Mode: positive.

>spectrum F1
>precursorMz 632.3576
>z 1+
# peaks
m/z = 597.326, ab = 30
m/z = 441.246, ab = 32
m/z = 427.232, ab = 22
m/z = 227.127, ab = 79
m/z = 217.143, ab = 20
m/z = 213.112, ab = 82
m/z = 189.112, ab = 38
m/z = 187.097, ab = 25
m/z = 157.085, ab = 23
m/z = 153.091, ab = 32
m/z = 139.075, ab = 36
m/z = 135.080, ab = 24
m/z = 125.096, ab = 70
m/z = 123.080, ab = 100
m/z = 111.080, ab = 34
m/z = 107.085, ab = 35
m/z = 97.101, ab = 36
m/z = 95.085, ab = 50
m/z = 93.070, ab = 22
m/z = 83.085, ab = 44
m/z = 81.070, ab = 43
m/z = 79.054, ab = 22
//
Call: Fragments with one fitting formula: 95.085 C7H11+, 83.085 C6H11+, 81.070 C6H9+. Formula candidates: C38H50NO7+, score 0.47; C35H54NO7S+, score 0.09. Elutes at 5.7 min.

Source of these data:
Organism listed for the study: Homo sapiens
Instrument: Q Exactive
Sample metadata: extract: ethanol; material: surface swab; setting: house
Data set: Homechem LCMS data
MassIVE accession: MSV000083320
